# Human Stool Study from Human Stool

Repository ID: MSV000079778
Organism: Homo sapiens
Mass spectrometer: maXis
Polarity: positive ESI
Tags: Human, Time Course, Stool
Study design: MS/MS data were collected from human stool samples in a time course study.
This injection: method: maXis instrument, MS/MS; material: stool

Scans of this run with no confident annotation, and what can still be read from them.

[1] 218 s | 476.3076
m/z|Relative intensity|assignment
133.0861|100|C6H13O3+ from *CCOCCOCCO
177.1118|69|C8H17O4+ from *CCOCCOCCOCCO
459.2786|37|C20H43O11+ (NH3 lost)
221.1378|16|C10H21O5+ from *CCOCCOCCOCCOCCO
129.1024|16|
136.0767|16|
110.0688|8|
231.0887|8|
120.0808|8|
178.1136|8|
Annotation: Likely decaethylene glycol, OCCOCCOCCOCCOCCOCCOCCOCCOCCOCCO (C20H42O11, [M+NH4]+). This scan alone may not settle the call. (p = 0.77).
Candidates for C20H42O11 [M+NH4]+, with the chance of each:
- decaethylene glycol, OCCOCCOCCOCCOCCOCCOCCOCCOCCOCCO, p=77%
- something else, p=23%

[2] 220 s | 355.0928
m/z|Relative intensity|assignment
319.0710|100|C18H11N2O4+ (2 H2O lost)
337.0814|49|C18H13N2O5+ (H2O lost)
320.0732|17|
338.0809|13|
355.0918|11|precursor
291.0737|8|
321.0805|7|
180.0983|5|
247.0851|5|C16H11N2O+
339.0895|5|
Annotation: Likely formula C18H14N2O6 ([M+H]+, ion C18H15N2O6+). (p = 0.78).
Candidates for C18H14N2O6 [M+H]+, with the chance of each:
- pyrazolofluostatin B, CC1(O)c2[nH]nc3c(O)c4c(c(c23)C(O)C1O)C(=O)c1cccc(O)c1-4, p=17%
- something else, p=83%

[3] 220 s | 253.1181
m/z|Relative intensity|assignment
161.1074|100|C10H13N2+ (C2H4O4 lost)
235.1069|100|C12H15N2O3+ (H2O lost)
207.1117|66|C11H15N2O2+ (CH2O2 lost)
147.0913|61|C9H11N2+
189.1014|26|C11H13N2O+ (CH2O2 + H2O lost)
162.1119|23|
146.0808|17|C6H12NO3+
175.0869|16|C10H11N2O+ (C2H6O3 lost)
148.0995|14|
115.9589|13|
Annotation: Tentatively 3-ethyl-2,5-pyrazinedipropanoic acid, CCc1nc(CCC(=O)O)cnc1CCC(=O)O or a related isomer (C12H16N2O4, [M+H]+). Likely class: Diazines. (p = 0.52).
Candidates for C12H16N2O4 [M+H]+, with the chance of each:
- 3-ethyl-2,5-pyrazinedipropanoic acid, CCc1nc(CCC(=O)O)cnc1CCC(=O)O, p=43%
- Cc1nc(CCC(=O)O)c(C)nc1CCC(=O)O, p=11%
- O=C(O)CCCc1cnc(CCCC(=O)O)cn1 (in silico), p=3%
- something else, p=43%

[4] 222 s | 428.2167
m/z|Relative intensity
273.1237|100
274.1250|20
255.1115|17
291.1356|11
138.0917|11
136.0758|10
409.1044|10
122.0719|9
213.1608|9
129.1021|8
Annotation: Candidate ion formulas, none certain: C23H30N3O5+ (score 0.18, explains 84%). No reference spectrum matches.

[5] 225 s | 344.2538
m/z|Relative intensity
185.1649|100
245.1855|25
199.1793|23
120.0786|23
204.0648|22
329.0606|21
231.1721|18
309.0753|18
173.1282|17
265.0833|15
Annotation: Ion formula probably C17H34N3O4+. This scan alone may not settle the call. Much of the strong signal is not assigned to this ion.

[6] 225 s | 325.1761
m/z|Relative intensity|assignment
164.0704|100|C9H10NO2+
136.0759|52|C8H10NO+
182.0797|11|C9H12NO3+
165.0729|11|
137.0769|7|
124.0755|6|C7H10NO+
223.1476|5|
323.1963|4|
237.1059|4|
267.0628|4|
Annotation: Ion formula probably C16H25N2O5+. The call may need more than this one scan. (p = 0.66)

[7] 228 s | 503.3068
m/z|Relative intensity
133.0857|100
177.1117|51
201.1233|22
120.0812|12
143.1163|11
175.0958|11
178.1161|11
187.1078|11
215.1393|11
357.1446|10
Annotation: No confident formula. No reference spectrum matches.

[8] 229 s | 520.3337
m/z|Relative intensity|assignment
133.0856|100|C6H13O3+ from *CCOCCOCCO
177.1115|70|C8H17O4+ from *CCOCCOCCOCCO
503.3104|19|C22H47O12+ (NH3 lost)
221.1383|14|C10H21O5+ from *CCOCCOCCOCCOCCO
134.0883|8|
120.0784|8|
129.0985|7|
239.1508|7|C10H23O6+ from *OCCOCCOCCOCCOCCO
228.1299|7|
504.3070|7|C21H46NO12+ (CH4 lost)
Annotation: Likely undecaethylene glycol, OCCOCCOCCOCCOCCOCCOCCOCCOCCOCCOCCO (C22H46O12, [M+NH4]+). Likely class: Organooxygen compounds. (p = 0.85).
Candidates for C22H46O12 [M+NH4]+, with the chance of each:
- undecaethylene glycol, OCCOCCOCCOCCOCCOCCOCCOCCOCCOCCOCCO, p=85%
- something else, p=15%

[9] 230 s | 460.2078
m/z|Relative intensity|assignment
317.1131|100|C16H17N2O5+
299.1026|77|C16H15N2O4+
318.1144|20|
300.1082|15|
281.0905|10|C16H13N2O3+
460.2022|8|
129.1016|8|C6H13N2O+
138.0910|7|C8H12NO+
126.0895|6|C7H12NO+
319.1146|5|C17H19O6+
Annotation: Ion formula probably C23H30N3O7+. (p = 0.73)

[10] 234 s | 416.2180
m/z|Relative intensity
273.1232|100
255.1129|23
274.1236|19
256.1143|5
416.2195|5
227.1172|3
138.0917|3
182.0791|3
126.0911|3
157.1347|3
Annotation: Candidate ion formulas, none certain: C22H30N3O5+ (score 0.26, explains 95%). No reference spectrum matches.

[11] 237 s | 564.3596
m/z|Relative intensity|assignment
133.0853|100|C6H13O3+ from *CCOCCOCCO
177.1117|49|C8H17O4+ from *CCOCCOCCOCCO
547.3313|20|C24H51O13+ (NH3 lost)
221.1385|11|C10H21O5+ from *CCOCCOCCOCCOCCO
178.1168|9|
309.1899|7|C14H29O7+ from *CCOCCOCCOCCOCCOCCOCCO
175.0945|7|C8H15O4+
120.0799|6|
134.0914|5|
265.1660|5|C12H25O6+ from *CCOCCOCCOCCOCCOCCO
Annotation: Likely dodecaethylene glycol, OCCOCCOCCOCCOCCOCCOCCOCCOCCOCCOCCOCCO (C24H50O13, [M+NH4]+). Likely class: Organooxygen compounds. (p = 0.78).
Candidates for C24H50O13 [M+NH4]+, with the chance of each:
- dodecaethylene glycol, OCCOCCOCCOCCOCCOCCOCCOCCOCCOCCOCCOCCO, p=78%
- something else, p=22%

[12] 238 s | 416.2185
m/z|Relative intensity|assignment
273.1237|100|C15H17N2O3+
255.1124|24|C15H15N2O2+
274.1244|18|
416.2161|5|precursor
256.1128|4|
126.0904|4|
227.1174|3|
275.1271|3|
129.1023|2|
290.1371|2|
Annotation: Ion formula probably C22H30N3O5+. (p = 0.62)

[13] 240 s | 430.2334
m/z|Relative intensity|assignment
273.1233|100|C15H17N2O3+
255.1124|25|C15H15N2O2+
274.1261|15|
256.1148|4|
227.1161|3|
275.1288|2|
213.1023|2|
126.0909|1|
430.2306|1|precursor
120.0834|1|
Annotation: Likely formula C23H31N3O5 ([M+H]+, ion C23H32N3O5+). (p = 0.73)

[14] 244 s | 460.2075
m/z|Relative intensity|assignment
317.1127|100|C16H17N2O5+
299.1017|73|C16H15N2O4+
300.1029|16|
318.1145|16|
281.0907|10|C16H13N2O3+
415.2933|8|
332.2215|7|C20H30NO3+
460.2033|6|precursor
126.0906|4|C7H12NO+
416.2998|4|
Annotation: Ion formula probably C23H30N3O7+. (p = 0.73)

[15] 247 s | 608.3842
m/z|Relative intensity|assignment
133.0854|100|C6H13O3+
177.1108|72|C8H17O4+
245.1118|43|
221.1360|28|C10H21O5+
180.1022|26|C10H14NO2+
591.3575|21|C26H55O14+ (NH3 lost)
315.1710|18|C23H23O+
226.1141|13|
189.0894|12|C12H13O2+
331.1324|11|
Annotation: Ion formula probably C26H58NO14+. Likely class: Organooxygen compounds. (p = 0.81)

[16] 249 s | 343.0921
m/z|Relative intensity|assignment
307.0706|100|C17H11N2O4+ (2 H2O lost)
325.0824|66|C17H13N2O5+ (H2O lost)
172.0390|44|C10H6NO2+
146.0599|30|C9H8NO+
308.0728|25|
162.0540|17|C9H8NO2+
326.0840|16|
144.0439|9|C9H6NO+
160.0419|7|
236.0642|7|
Annotation: Likely formula C17H14N2O6 ([M+H]+, ion C17H15N2O6+). (p = 0.90)

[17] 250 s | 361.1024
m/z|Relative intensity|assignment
162.0544|100|C9H8NO2+
180.0645|60|C9H10NO3+
134.0591|13|C8H8NO+
163.0564|12|
106.0656|9|C7H8N+
181.0654|7|
120.0828|4|
135.0302|4|C4H7O5+
199.1838|2|
126.0888|2|
Annotation: Likely formula C17H16N2O7 ([M+H]+, ion C17H17N2O7+). (p = 0.89)

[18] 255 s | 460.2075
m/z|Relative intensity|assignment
317.1132|100|C16H17N2O5+
299.1024|97|C16H15N2O4+
318.1138|21|
300.1046|20|
281.0924|8|C16H13N2O3+
126.0912|6|C7H12NO+
460.2063|5|precursor
319.1142|4|
271.1072|3|
120.0793|2|
Annotation: Ion formula probably C23H30N3O7+. (p = 0.73)

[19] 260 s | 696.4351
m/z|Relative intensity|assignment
133.0849|100|C6H13O3+ from *CCOCCOCCO
177.1105|60|C8H17O4+ from *CCOCCOCCOCCO
175.0944|20|
221.1375|18|C10H21O5+ from *CCOCCOCCOCCOCCO
696.4341|18|precursor
679.4070|16|C30H63O16+ (NH3 lost)
131.0701|13|C6H11O3+
243.0858|11|C11H15O6+
199.1793|11|
680.4179|10|
Annotation: Likely HO-PEG15-OH, OCCOCCOCCOCCOCCOCCOCCOCCOCCOCCOCCOCCOCCOCCOCCO (C30H62O16, [M+NH4]+). Likely class: Organooxygen compounds. (p = 0.85).
Candidates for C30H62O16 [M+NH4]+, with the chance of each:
- HO-PEG15-OH, OCCOCCOCCOCCOCCOCCOCCOCCOCCOCCOCCOCCOCCOCCOCCO, p=85%
- something else, p=15%

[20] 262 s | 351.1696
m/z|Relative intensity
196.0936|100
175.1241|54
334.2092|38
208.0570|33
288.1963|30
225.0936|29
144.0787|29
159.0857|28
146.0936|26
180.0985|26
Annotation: No confident formula. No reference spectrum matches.

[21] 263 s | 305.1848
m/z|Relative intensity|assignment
180.1003|100|C10H14NO2+
133.0644|55|C9H9O+
121.1032|30|
134.0688|28|
105.0683|24|C8H9+
215.1065|21|C14H15O2+ (C3H10N2O lost)
201.0938|19|
239.1042|19|
147.0815|16|C10H11O+
195.1105|16|C10H15N2O2+
Annotation: The ion is C17H25N2O3+. This scan alone may not settle the call. (p = 0.91)

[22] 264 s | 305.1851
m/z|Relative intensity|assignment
180.1013|100|C10H14NO2+
138.0923|31|C8H12NO+
121.0877|19|C5H13O3+
133.0657|18|C9H9O+
243.1100|16|C14H15N2O2+ (C3H10O lost)
181.1042|16|
120.0791|13|C8H10N+
105.0719|12|
303.1324|10|
173.1073|10|C11H13N2+
Annotation: The ion is C17H25N2O3+. This scan alone may not settle the call. (p = 0.91)

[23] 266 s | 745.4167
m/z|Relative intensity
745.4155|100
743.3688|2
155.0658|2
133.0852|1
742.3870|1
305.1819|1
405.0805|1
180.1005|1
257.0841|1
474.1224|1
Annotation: Ion formula probably C32H66NaO17+. This ion alone may not settle the call.

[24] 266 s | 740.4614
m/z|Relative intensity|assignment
133.0849|100|C6H13O3+ from *CCOCCOCCO
177.1103|65|C8H17O4+ from *CCOCCOCCOCCO
175.0946|29|C8H15O4+
723.4312|23|C32H67O17+ (NH3 lost)
221.1354|20|
724.4336|18|C31H66NO17+ (CH4 lost)
129.0996|15|
131.0694|14|C6H11O3+
134.0890|12|
740.4561|12|precursor
Annotation: Likely HO-PEG16-OH, OCCOCCOCCOCCOCCOCCOCCOCCOCCOCCOCCOCCOCCOCCOCCOCCO (C32H66O17, [M+NH4]+). Likely class: Organooxygen compounds. (p = 0.85).
Candidates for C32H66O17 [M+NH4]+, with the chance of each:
- HO-PEG16-OH, OCCOCCOCCOCCOCCOCCOCCOCCOCCOCCOCCOCCOCCOCCOCCOCCO, p=85%
- something else, p=15%

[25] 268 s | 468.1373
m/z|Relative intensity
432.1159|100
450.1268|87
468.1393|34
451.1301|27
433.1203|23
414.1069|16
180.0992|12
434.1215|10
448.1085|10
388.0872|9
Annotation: Mass differences fit H2O to 450.1268, 2 H2O to 432.1159, 3 H2O to 414.1069. Candidate ion formulas, none certain: C21H21F3N3O6+ (score 0.21, explains 92%). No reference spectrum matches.

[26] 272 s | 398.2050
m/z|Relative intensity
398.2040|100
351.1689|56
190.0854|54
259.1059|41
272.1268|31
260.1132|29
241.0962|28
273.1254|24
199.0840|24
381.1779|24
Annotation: Mass differences fit NH3 to 381.1779. Candidate ion formulas, none certain: C22H28N3O4+ (score 0.44, explains 96%). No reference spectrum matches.

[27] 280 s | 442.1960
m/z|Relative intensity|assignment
424.1849|100|C23H26N3O5+ (H2O lost)
442.1950|89|precursor
406.1747|80|C23H24N3O4+ (2 H2O lost)
407.1687|48|
301.1539|46|C17H21N2O3+
303.0963|37|C15H15N2O5+
425.1834|32|
285.0854|28|C15H13N2O4+
180.1027|24|C10H14NO2+
225.0638|21|
Annotation: Likely formula C23H27N3O6 ([M+H]+, ion C23H28N3O6+). This scan alone may not settle the call. (p = 0.81)

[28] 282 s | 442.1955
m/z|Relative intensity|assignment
406.1729|100|C23H24N3O4+ (2 H2O lost)
424.1844|95|C23H26N3O5+ (H2O lost)
442.1952|74|precursor
285.0854|29|C15H13N2O4+
180.0999|27|
407.1673|27|
303.0955|27|C15H15N2O5+
304.1013|21|
425.1864|20|
299.1001|15|C16H15N2O4+
Annotation: Likely formula C23H27N3O6 ([M+H]+, ion C23H28N3O6+). (p = 0.86)

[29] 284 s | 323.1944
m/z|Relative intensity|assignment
180.1008|100|C10H14NO2+
108.0802|73|C7H10N+
168.1012|45|C9H14NO2+
138.0908|21|C8H12NO+
245.1642|21|C15H21N2O+ (C2H6O3 lost)
166.0850|19|C9H12NO2+
156.1004|16|C8H14NO2+
124.0755|11|C7H10NO+
109.0824|10|
181.1035|10|
Annotation: Ion formula probably C17H27N2O4+. (p = 0.64)

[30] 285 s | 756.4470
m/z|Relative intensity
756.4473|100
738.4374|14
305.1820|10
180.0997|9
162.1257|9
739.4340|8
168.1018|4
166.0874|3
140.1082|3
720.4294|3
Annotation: Mass differences fit H2O to 738.4374, 2 H2O to 720.4294. No confident formula. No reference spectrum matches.
